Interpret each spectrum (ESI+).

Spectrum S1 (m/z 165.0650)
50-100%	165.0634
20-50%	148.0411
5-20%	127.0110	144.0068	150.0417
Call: Tentative composition C8H9N2O2+. RT = 0.6 min

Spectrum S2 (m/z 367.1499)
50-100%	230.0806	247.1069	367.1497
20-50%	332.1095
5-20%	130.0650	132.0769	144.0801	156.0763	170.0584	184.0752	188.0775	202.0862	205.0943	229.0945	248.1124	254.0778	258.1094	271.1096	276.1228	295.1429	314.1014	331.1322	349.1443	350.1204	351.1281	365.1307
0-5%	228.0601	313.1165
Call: Neutral losses: NH3 to 350.1204, H2O + NH3 to 332.1095, C6H10O5 to 205.0943. Tentatively Tryptophan 2-C-mannoside, NC(Cc1c(C2OC(CO)C(O)C(O)C2O)[nH]c2ccccc12)C(=O)O or a related isomer (C17H22N2O7, [M+H]+). RT = 0.6 min.
Ranked candidates for C17H22N2O7 [M+H]+: 0.40 Tryptophan 2-C-mannoside, NC(Cc1c(C2OC(CO)C(O)C(O)C2O)[nH]c2ccccc12)C(=O)O; 0.09 O=C(O)C1Cc2c([nH]c3ccccc23)C(C(O)C(O)C(O)C(O)CO)N1; 0.51 none of these

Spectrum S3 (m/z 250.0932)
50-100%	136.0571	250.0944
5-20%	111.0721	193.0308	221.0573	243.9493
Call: Ion formula C10H12N5O3+; adduct and structure open. This scan alone may not settle the call. RT = 0.7 min.
Ranked candidates: 0.30 Adenosine, Nc1ncnc2c1ncn2C1OC(CO)C(O)C1O as [M+H-H2O]+; 0.06 Nc1ncnc2c1ncn2C1OC(CO)=CC1O as [M+H]+; 0.04 5-(6-aminopurin-9-yl)-3-hydroxyoxolane-2-carbaldehyde, Nc1ncnc2c1ncn2C1CC(O)C(C=O)O1 as [M+H]+; 0.60 none of these

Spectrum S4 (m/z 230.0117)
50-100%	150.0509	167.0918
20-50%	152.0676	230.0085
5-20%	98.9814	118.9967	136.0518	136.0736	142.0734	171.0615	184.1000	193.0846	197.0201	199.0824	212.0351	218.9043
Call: Tentative composition C8H8NO5S+. This scan alone may not settle the call. Much of the strong signal is not assigned to this ion. RT = 0.6 min

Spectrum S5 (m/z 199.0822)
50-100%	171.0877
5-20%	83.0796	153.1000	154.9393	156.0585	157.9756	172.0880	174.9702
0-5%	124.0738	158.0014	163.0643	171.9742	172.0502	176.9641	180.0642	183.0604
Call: Neutral losses: CO to 171.0877. Likely formula C7H10N4O3 ([M+H]+, ion C7H11N4O3+). Class: Diazines. This scan alone may not settle the call. RT = 0.6 min.
Ranked candidates for C7H10N4O3 [M+H]+: 0.20 6-Amino-5-(N-methylformylamino)-1-methyluracil, CN(C=O)c1c(N)n(C)c(=O)[nH]c1=O; 0.80 none of these

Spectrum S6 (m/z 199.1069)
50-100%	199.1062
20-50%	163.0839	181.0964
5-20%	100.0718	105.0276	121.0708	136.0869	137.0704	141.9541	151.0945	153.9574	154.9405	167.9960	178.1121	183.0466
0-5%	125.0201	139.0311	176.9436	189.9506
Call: Neutral losses: H2O to 181.0964, 2 H2O to 163.0839. Ion formula C9H15N2O3+; adduct and structure open. This scan alone may not settle the call. RT = 0.7 min

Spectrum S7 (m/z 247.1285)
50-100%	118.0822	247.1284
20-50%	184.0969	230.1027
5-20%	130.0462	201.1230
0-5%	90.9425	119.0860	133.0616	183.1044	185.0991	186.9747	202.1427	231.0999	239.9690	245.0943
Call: Neutral losses: NH3 to 230.1027. Ion formula C10H19N2O5+; adduct and structure open. This scan alone may not settle the call. RT = 0.6 min

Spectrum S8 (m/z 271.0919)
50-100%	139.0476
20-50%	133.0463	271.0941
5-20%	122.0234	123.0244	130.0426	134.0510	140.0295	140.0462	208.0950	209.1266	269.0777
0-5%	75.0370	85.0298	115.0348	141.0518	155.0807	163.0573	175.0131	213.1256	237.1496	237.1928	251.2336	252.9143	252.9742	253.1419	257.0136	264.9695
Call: Neutral losses: C5H8O4 to 139.0476. Likely formula C11H14N2O6 ([M+H]+, ion C11H15N2O6+). This scan alone may not settle the call. RT = 0.5 min.
Ranked candidates for C11H14N2O6 [M+H]+: 0.13 1 Beta-ribofuranosylpyridin-4-one 3-carboxamide, NC(=O)c1cn(C2OC(CO)C(O)C2O)ccc1=O; 0.05 NC(=O)c1cccn(C2OC(CO)C(O)C2O)c1=O; 0.82 none of these

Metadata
Organism: Homo sapiens
MS platform: maXis
Sample: material: urine; clinical group: healthy
Dataset: DrugMetabolism
MassIVE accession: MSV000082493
